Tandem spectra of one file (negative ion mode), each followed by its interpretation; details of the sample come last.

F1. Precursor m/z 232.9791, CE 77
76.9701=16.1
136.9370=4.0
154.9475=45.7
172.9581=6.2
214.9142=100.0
Reads as inorganic or metal-containing ion. Estimated probability 0.80. The spectrum may be mixed. Retention 12.0 min.

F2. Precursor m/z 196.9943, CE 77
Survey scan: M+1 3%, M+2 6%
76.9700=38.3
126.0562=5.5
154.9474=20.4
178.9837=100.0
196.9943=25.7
Reads as inorganic or metal-containing ion. Estimated probability 0.80. Retention 12.0 min.

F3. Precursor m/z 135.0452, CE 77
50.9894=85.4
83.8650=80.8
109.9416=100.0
Tentative composition C8H7O2-. The spectrum may be mixed. Retention 12.0 min.

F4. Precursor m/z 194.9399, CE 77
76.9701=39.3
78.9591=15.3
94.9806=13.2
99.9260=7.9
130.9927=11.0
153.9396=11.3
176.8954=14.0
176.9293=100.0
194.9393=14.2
Reads as inorganic or metal-containing ion. Estimated probability 0.80. Retention 12.0 min.

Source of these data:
Sample origin: Mus musculus
Acquired on: Thermo orbitrap exploris 240
Material: differentiated brown adipocytes
Genotype: control (empty vector)
Time: 24 h
Treatment: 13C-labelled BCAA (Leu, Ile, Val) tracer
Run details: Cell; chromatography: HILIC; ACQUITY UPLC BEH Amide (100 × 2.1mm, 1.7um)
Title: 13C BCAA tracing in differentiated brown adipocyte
